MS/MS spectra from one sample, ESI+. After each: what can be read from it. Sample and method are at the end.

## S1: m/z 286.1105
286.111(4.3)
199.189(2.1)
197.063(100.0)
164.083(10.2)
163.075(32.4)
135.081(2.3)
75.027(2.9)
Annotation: Formula candidates: C13H20NO4S+ (score 0.71, explains 89%). If right, neutral C13H19NO4S, [M+H]+. Under C13H20NO4S+: fragment formulas: 197.063 C10H13O2S+, 163.075 C10H11O2+. tR 163 s.

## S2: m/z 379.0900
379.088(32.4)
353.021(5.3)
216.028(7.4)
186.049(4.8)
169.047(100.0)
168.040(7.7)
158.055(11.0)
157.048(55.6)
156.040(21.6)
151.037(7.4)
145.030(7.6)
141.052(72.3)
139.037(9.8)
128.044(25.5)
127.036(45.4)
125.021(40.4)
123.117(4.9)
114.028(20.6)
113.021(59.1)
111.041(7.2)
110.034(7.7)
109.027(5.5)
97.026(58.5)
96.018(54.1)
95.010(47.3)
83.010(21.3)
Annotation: Ion formula probably C18H16N2NaO6+. Another ion of the same compound would help confirm this. tR 145 s.
Annotated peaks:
- m/z 83.010 C2H4NaO2+
- m/z 95.010 C3H4NaO2+
- m/z 97.026 C3H6NaO2+
- m/z 109.027 C4H6NaO2+
- m/z 111.041 C4H8NaO2+
- m/z 113.021 C3H6NaO3+
- m/z 125.021 C4H6NaO3+
- m/z 127.036 C4H8NaO3+
- m/z 139.037 C5H8NaO3+
- m/z 151.037 C6H8NaO3+
- m/z 169.047 C6H10NaO4+
- m/z 216.028 C9H7NNaO4+
- m/z 379.088 precursor

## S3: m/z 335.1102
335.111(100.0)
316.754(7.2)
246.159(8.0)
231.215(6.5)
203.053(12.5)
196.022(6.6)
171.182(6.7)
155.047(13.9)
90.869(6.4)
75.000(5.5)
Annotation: Ion formula probably C15H20NaO7+. tR 110 s.

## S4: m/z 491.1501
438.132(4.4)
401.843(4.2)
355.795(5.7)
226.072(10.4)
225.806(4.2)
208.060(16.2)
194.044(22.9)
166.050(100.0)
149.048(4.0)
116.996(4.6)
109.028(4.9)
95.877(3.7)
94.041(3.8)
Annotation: C19H27N2O13+; most likely C19H23NO13 as [M+NH4]+. No structure assigned. tR 162 s.
Chance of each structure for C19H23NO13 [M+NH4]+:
- COc1ccc2c(c1)OC(OC1OC(COC(=O)CC(=O)O)C(O)C(O)C1O)C(=O)N2OC (in silico) (15%)
- none of these (85%)
Annotated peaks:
- m/z 109.028 C6H5O2+
- m/z 166.050 C8H8NO3+
- m/z 194.044 C9H8NO4+
- m/z 208.060 C10H10NO4+
- m/z 226.072 C10H12NO5+

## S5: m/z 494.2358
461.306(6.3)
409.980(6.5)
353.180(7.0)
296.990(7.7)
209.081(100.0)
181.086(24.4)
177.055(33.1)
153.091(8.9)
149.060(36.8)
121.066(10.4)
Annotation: Formula candidates: C23H37NNaO9+ (score 0.43, explains 75%); C29H36NO4S+ (score 0.32, explains 75%); C18H41NO12P+ (score 0.16, explains 82%). tR 170 s.

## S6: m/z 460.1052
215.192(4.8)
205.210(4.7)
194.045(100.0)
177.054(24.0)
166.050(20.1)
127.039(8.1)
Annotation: Formula candidates: C13H22N3O15+ (score 0.52, explains 84%). If right, neutral C13H21N3O15, [M+H]+. Under C13H22N3O15+: fragment formulas: 194.045 C9H8NO4+, 177.054 C10H9O3+, 166.050 C8H8NO3+, 127.039 C6H7O3+. tR 142 s.

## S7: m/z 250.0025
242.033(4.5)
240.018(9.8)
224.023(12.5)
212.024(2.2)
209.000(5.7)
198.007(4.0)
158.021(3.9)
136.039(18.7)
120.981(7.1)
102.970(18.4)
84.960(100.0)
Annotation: Likely inorganic or metal-containing ion. tR 130 s.

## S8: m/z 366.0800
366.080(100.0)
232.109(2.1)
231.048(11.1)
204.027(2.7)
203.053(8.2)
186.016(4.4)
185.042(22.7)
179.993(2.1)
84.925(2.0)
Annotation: C14H17NNaO9+; most likely C14H17NO9 as [M+Na]+. No structure assigned. A better scan would help confirm this. tR 105 s.
Chance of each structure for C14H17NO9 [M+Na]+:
- DIBOA + O-Hex, O=C1C(OC2OC(CO)C(O)C(O)C2O)Oc2ccccc2N1O (22%)
- O=C1C(O)Oc2ccccc2N1OC1OC(CO)C(O)C(O)C1O (4%)
- O=C1C(OC2OC(CO)C(O)C(O)C2O)c2ccccc2ON1O (4%)
- O=C1C(OC2C(CO)OC(O)C(O)C2O)Oc2ccccc2N1O (3%)
- none of these (67%)
Annotated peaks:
- m/z 185.042 C6H10NaO5+
- m/z 186.016 C8H5NNaO3+
- m/z 203.053 C6H12NaO6+
- m/z 204.027 C8H7NNaO4+
- m/z 231.048 C7H12NaO7+
- m/z 366.080 precursor

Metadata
Organism: Zea mays
MS platform: Q-Exactive
Preparation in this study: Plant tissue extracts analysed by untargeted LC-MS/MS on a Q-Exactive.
Run details: time: time point T4; material: root; treatment: uninoculated control
Title: Corn Time Laps II
Repository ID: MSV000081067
